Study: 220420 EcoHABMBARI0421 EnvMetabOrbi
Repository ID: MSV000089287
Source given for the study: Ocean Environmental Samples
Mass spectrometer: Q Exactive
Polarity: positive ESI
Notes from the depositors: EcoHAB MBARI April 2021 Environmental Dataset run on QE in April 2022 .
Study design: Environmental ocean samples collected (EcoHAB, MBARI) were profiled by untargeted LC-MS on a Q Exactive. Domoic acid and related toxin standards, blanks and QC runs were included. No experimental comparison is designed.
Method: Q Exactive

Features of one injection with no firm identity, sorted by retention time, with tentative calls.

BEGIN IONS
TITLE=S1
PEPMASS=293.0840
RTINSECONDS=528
156.996 999 C6H5O3S+ (loss of C9H12O)
275.165 702
293.084 685 C15H17O4S+ precursor
153.055 510 C8H9O3+ (loss of C7H8OS)
252.230 431
247.170 329
121.102 309 C9H13+ (loss of C6H4O4S)
251.038 281 C12H11O4S+ (loss of C3H6)
111.044 269 C6H7O2+ (loss of C9H10O2S)
215.143 255
149.096 226 C10H13O+ (loss of C5H4O3S)
229.160 205
145.102 202 C11H13+ (loss of C4H4O4S)
261.148 193
233.154 188
95.086 175 C7H11+ (loss of C8H6O4S)
109.029 164 C6H5O2+ (loss of C9H12O2S)
133.101 160 C10H13+ (loss of C5H4O4S)
159.081 154 C11H11O+ (loss of C4H6O3S)
257.154 154
109.065 151 C7H9O+ (loss of C8H8O3S)
189.128 149 C13H17O+ (loss of C2O3S)
107.086 145 C8H11+ (loss of C7H6O4S)
123.081 143 C8H11O+ (loss of C7H6O3S)
187.148 135
113.060 134 C6H9O2+ (loss of C9H8O2S)
233.117 133 C14H17O3+ (loss of COS)
173.096 133 C12H13O+ (loss of C3H4O3S)
119.086 128 C9H11+ (loss of C6H6O4S)
175.112 124 C12H15O+ (loss of C3H2O3S)
215.108 123 C14H15O2+ (loss of CH2O2S)
81.070 122 C6H9+
121.040 121
131.086 121 C10H11+ (loss of C5H6O4S)
109.101 117 C8H13+ (loss of C7H4O4S)
159.117 117 C12H15+ (loss of C3H2O4S)
END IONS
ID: Likely 4-((4-Isopropoxyphenyl)sulfonyl)phenol, CC(C)Oc1ccc(S(=O)(=O)c2ccc(O)cc2)cc1 or a close isomer (C15H16O4S, [M+H]+). Likely class: Benzene and substituted derivatives.
Candidates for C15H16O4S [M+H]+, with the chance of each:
- 4-((4-Isopropoxyphenyl)sulfonyl)phenol, CC(C)Oc1ccc(S(=O)(=O)c2ccc(O)cc2)cc1 (0.35)
- not listed (0.65)

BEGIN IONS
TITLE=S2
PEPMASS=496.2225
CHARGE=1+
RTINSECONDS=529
451.165 999 C19H33O8P2+ (loss of C2H7N)
331.131 548
395.103 306 C15H25O8P2+ (loss of C6H15N)
387.193 215
433.155 205 C19H31O7P2+ (loss of C2H9NO)
377.092 183
175.016 154 C6H8O4P+
165.032 117 C5H10O4P+
83.049 86 C5H7O+
275.068 77
117.010 71
321.030 56
231.079 45 C10H16O4P+
339.040 45 C11H17O8P2+ (loss of C10H23N)
313.119 33
135.021 31
147.021 30
181.026 29
227.047 22
END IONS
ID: Tentative composition C21H40NO8P2+.

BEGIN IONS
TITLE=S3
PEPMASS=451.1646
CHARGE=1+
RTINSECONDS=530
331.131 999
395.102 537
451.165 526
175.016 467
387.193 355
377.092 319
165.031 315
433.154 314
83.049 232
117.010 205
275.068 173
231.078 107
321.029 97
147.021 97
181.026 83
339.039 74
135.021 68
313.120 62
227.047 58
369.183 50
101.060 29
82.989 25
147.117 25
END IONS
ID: Tentative formulas, best first: C19H33O8P2+ 0.82; C24H29NaO5P+ 0.10. If right, neutral C19H32O8P2, [M+H]+. If C19H33O8P2+: fragments: 433.154 C19H31O7P2+, 395.102 C15H25O8P2+, 377.092 C15H23O7P2+, 369.183 C19H30O5P+, 339.039 C11H17O8P2+, 321.029 C11H15O7P2+, 313.120 C15H22O5P+, 231.078 C10H16O4P+, 227.047 C10H12O4P+, 181.026 C5H10O5P+, 175.016 C6H8O4P+, 165.031 C5H10O4P+, 147.021 C5H8O3P+, 135.021 C4H8O3P+, 83.049 C5H7O+. Neutral losses: H2O to 433.154, C4H8 to 395.102.

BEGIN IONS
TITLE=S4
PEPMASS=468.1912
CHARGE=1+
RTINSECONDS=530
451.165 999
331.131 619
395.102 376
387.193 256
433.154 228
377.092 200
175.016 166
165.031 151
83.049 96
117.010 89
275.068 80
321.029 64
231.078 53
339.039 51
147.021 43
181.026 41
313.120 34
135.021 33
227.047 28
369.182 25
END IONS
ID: Neutral losses: NH3 to 451.165, H2O + NH3 to 433.154. Low-mass fragments fit 83.049 C5H7O+.

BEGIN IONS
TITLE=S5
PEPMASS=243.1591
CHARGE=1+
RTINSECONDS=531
229.144 999 C12H21O4+ (loss of CH2)
147.117 659 C11H15+ (loss of C2H8O4)
165.128 321 C11H17O+ (loss of C2H6O3)
175.112 165 C12H15O+ (loss of CH8O3)
193.123 128 C12H17O2+ (loss of CH6O2)
157.102 124 C12H13+ (loss of CH10O4)
211.133 121 C12H19O3+ (loss of CH4O)
226.081 117
123.117 115 C9H15+ (loss of C4H8O4)
81.070 115 C6H9+ (loss of C7H14O4)
119.086 107 C9H11+ (loss of C4H12O4)
105.070 106 C8H9+ (loss of C5H14O4)
121.101 78 C9H13+ (loss of C4H10O4)
91.054 63 C7H7+ (loss of C6H16O4)
133.101 51 C10H13+ (loss of C3H10O4)
95.086 47 C7H11+ (loss of C6H12O4)
107.085 37
225.127 34
97.065 32
197.133 31
93.070 31
131.086 30
109.065 29
79.054 24
129.070 24
95.049 22
END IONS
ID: Tentatively the lipid FA 12:2;O2 methyl ester (C13H22O4, [M+H]+).

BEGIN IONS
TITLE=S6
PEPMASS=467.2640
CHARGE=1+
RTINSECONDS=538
91.054 999 C7H7+
105.070 590 C8H9+
85.029 574 C4H5O2+
133.101 553 C10H13+
93.070 517 C7H9+
97.029 504 C5H5O2+
305.211 503 C19H29O3+ (loss of C6H10O5)
79.054 488 C6H7+
81.070 478 C6H9+
91.039 415 C3H7O3+
119.086 363 C9H11+
131.086 354 C10H11+
121.102 342 C9H13+
107.086 333 C8H11+
147.117 317 C11H15+
145.102 310 C11H13+
95.086 307 C7H11+
135.117 263 C10H15+
171.117 251 C13H15+
184.073 238 C9H12O4+•
127.039 236 C6H7O3+
104.107 184
394.090 168
117.070 168 C9H9+
143.086 156 C11H11+
81.034 155 C5H5O+
157.101 151 C12H13+
213.164 147 C16H21+
467.263 137 C25H39O8+ precursor
103.039 136 C4H7O3+
99.044 136 C5H7O2+
95.049 136 C6H7O+
129.070 128 C10H9+
149.096 127 C10H13O+
185.132 124 C14H17+
159.117 116 C12H15+
END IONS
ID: Likely the lipid MGMG 16:4 (C25H40O9, [M+H-H2O]+).

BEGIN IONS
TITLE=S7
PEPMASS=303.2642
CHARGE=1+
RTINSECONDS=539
226.180 999 C13H24NO2+ (loss of C3H11NO)
258.207 216 C14H28NO3+ (loss of C2H7N)
259.191 117
285.149 102
180.175 85
199.112 84
243.138 74
163.148 70 C12H19+ (loss of C4H16N2O3)
257.153 69
81.070 62 C6H9+
173.133 58
239.143 57
285.184 56
107.085 55 C8H11+ (loss of C8H24N2O3)
95.086 53 C7H11+
241.159 52
208.170 51 C13H22NO+ (loss of C3H13NO2)
171.117 50
225.128 45
121.101 42 C9H13+ (loss of C7H22N2O3)
181.159 39
142.050 38
159.117 38
187.112 38
149.060 34
160.061 34
183.117 34
145.101 34
197.133 33
175.112 33
123.080 32
119.086 32
203.107 32
267.138 32
93.070 32
173.096 32
END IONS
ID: Tentative composition C16H35N2O3+.

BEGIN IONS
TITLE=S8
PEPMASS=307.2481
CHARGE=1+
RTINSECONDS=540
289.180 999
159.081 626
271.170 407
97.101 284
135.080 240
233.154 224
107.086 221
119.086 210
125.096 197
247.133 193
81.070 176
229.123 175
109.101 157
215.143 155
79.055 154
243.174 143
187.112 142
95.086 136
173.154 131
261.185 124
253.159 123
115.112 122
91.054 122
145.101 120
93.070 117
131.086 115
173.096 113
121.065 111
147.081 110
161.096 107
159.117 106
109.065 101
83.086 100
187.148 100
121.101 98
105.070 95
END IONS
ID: Composition C16H35O5+; not identified further. This scan alone may not settle the call.

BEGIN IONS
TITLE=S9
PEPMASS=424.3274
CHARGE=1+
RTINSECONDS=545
157.123 999 C9H17O2+
115.076 400 C6H11O2+
99.081 311 C6H11O+
117.091 155 C6H13O2+
81.070 140 C6H9+
407.300 114 C21H43O7+ (loss of NH3)
97.065 98 C6H9O+
101.096 91 C6H13O+
375.179 74
175.133 71 C9H19O3+
389.150 66
389.201 64
215.164 60 C12H23O3+
407.160 58
357.170 51
329.176 48
361.201 47
315.160 44
121.101 43 C9H13+
407.208 42
347.186 41
87.044 38
109.101 36
95.086 35
233.175 34
343.153 34
123.081 33
283.227 32
93.070 32
171.117 30
95.049 29
333.098 29
83.049 29
361.163 28
389.235 28
165.091 28
END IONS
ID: [M+NH4]+ of C21H42O7; best candidate, uncertain: C=CCOCC(C)OCC(C)OCC(C)OCC(C)OCC(C)OCC(C)O. Likely class: Organooxygen compounds.
Candidates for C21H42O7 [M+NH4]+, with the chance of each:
- C=CCOCC(C)OCC(C)OCC(C)OCC(C)OCC(C)OCC(C)O (0.59)
- not listed (0.41)

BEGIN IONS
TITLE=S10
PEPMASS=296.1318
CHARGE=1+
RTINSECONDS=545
149.024 999 C8H5O3+ (loss of C7H17NS)
150.027 957
236.111 138 C13H18NOS+ (loss of C2H4O2)
165.073 128 C10H13S+ (loss of C5H9NO3)
219.138 72 C14H19O2+ (loss of CH3NOS)
279.159 59
121.101 49 C9H13+ (loss of C6H9NO3S)
261.150 48
81.070 45 C6H9+
296.130 42 C15H22NO3S+ precursor
95.086 42 C7H11+
233.155 41 C15H21O2+ (loss of HNOS)
264.105 40
247.133 38
107.086 38
135.117 28
278.178 26
261.185 26
206.089 25
189.074 25
133.101 24
141.127 23
235.170 23
136.076 23
119.086 23
191.106 22
163.075 22
93.070 20
278.148 20
END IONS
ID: C15H22NO3S+; most likely C15H21NO3S as [M+H]+. No structure assigned.

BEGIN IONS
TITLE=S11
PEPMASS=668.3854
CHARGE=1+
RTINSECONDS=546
235.206 999 C16H27O+
217.195 985 C16H25+
309.243 751 C19H33O3+
95.086 492 C7H11+
81.070 341 C6H9+
135.117 288 C10H15+
109.101 234 C8H13+
121.101 233 C9H13+
123.117 192 C9H15+
133.101 187 C10H13+
85.029 184 C4H5O2+
184.074 179 C9H12O4+•
91.039 174 C3H7O3+
161.133 157 C12H17+
151.148 155 C11H19+
137.133 153 C10H17+
107.086 137 C8H11+
145.049 122 C6H9O4+
127.039 120 C6H7O3+
97.028 119 C5H5O2+
147.117 116 C11H15+
93.070 114 C7H9+
327.254 94 C19H35O4+
163.060 84 C6H11O5+
113.096 83 C7H13O+
119.086 82 C9H11+
175.148 81 C13H19+
127.112 79 C8H15O+
83.086 77 C6H11+
91.891 77
97.102 76 C7H13+
217.175 70
471.297 65 C25H43O8+ (loss of C6H15NO6)
99.081 58 C6H11O+
79.054 56 C6H7+
149.133 56 C11H17+
END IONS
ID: Tentative composition C31H58NO14+.

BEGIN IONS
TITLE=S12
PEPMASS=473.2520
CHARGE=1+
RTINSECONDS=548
117.055 999 C5H9O3+
301.238 270 C17H33O4+ (loss of C3H9O6P)
155.011 117 C3H8O5P+
98.984 75 H4O4P+
253.047 73 C8H14O7P+
283.227 56 C17H31O3+ (loss of C3H11O7P)
197.021 43 C5H10O6P+
173.021 42 C3H10O6P+
247.058 22
END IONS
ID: Tentatively the lipid LPG 14:0;O (C20H41O10P, [M+H]+).

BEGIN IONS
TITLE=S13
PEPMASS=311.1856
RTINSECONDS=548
209.117 999 C12H17O3+ (loss of C5H10O2)
237.112 814 C13H17O4+ (loss of C4H10O)
255.123 157 C13H19O5+ (loss of C4H8)
153.055 91 C8H9O3+ (loss of C9H18O2)
293.175 68 C17H25O4+ (loss of H2O)
311.186 60 C17H27O5+ precursor
181.050 46 C9H9O4+ (loss of C8H18O)
191.107 43 C12H15O2+ (loss of C5H12O3)
111.044 38
181.122 28
END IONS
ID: Tentative composition C17H27O5+.

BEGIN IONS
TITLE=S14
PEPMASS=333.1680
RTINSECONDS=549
333.167 999 C17H26NaO5+ precursor
277.144 221 C16H21O4+ (loss of CH5NaO)
315.195 176
217.123 169 C14H17O2+ (loss of C3H9NaO3)
273.185 167
157.101 150 C12H13+ (loss of C5H13NaO5)
213.164 139 C16H21+ (loss of CH5NaO5)
171.117 137 C13H15+ (loss of C4H11NaO5)
259.133 120 C16H19O3+ (loss of CH7NaO2)
159.117 111 C12H15+ (loss of C5H11NaO5)
173.133 111 C13H17+ (loss of C4H9NaO5)
199.112 94 C14H15O+ (loss of C3H11NaO4)
107.086 92 C8H11+
145.102 83 C11H13+ (loss of C6H13NaO5)
255.175 79
173.096 76 C12H13O+ (loss of C5H13NaO4)
185.133 76 C14H17+ (loss of C3H9NaO5)
177.091 66 C11H13O2+ (loss of C6H13NaO3)
189.127 65 C13H17O+ (loss of C4H9NaO4)
187.112 64 C13H15O+ (loss of C4H11NaO4)
119.086 63 C9H11+
213.128 63 C15H17O+ (loss of C2H9NaO4)
81.070 61 C6H9+
133.101 60 C10H13+
231.139 57 C15H19O2+ (loss of C2H7NaO3)
297.185 56
121.065 53 C8H9O+
211.148 49 C16H19+ (loss of CH7NaO5)
93.070 48 C7H9+
237.164 47
149.096 47 C10H13O+ (loss of C7H13NaO4)
215.107 46 C14H15O2+ (loss of C3H11NaO3)
131.086 45 C10H11+
135.080 44 C9H11O+ (loss of C8H15NaO4)
143.086 42 C11H11+ (loss of C6H15NaO5)
175.112 41 C12H15O+ (loss of C5H11NaO4)
END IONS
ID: C17H26NaO5+; most likely C17H26O5 as [M+Na]+. No structure assigned. Another ion of the same compound would help confirm this.

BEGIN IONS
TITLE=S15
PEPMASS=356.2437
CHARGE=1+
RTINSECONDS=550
237.112 999
209.117 715 C12H17O3+ (loss of C7H17NO2)
311.186 612 C17H27O5+ (loss of C2H7N)
255.123 326 C13H19O5+ (loss of C6H15N)
293.175 288 C17H25O4+ (loss of C2H9NO)
339.137 124
307.154 107
189.105 93
321.170 83
261.148 64 C16H21O3+ (loss of C3H13NO2)
95.086 61 C7H11+
109.065 58 C7H9O+
321.207 57 C19H29O4+ (loss of H2O + NH3)
121.101 55 C9H13+
153.127 55 C10H17O+
119.086 53 C9H11+
289.143 53
93.070 53 C7H9+
214.144 52 C11H20NO3+ (loss of C8H14O2)
243.138 50 C16H19O2+ (loss of C3H15NO3)
153.055 50 C8H9O3+
107.086 50 C8H11+
321.128 48
125.060 47 C7H9O2+
159.117 47 C12H15+ (loss of C7H19NO5)
123.080 47 C8H11O+
109.101 47 C8H13+
247.132 45
191.106 45 C12H15O2+ (loss of C7H19NO3)
257.153 44 C17H21O2+ (loss of C2H13NO3)
229.123 43
113.096 43 C7H13O+
285.148 42
161.097 42 C11H13O+ (loss of C8H21NO4)
339.181 42
135.081 41 C9H11O+
END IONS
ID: Tentative composition C19H34NO5+.

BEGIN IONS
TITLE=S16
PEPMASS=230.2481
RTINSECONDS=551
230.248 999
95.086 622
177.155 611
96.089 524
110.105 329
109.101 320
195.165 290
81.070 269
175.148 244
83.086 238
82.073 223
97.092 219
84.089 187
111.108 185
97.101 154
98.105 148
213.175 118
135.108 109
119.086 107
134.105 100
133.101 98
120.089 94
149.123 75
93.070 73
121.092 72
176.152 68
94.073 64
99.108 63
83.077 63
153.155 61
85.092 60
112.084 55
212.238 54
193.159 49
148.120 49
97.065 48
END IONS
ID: Composition C14H32NO+; not identified further. Some main peaks are unassigned, so the spectrum may be mixed.
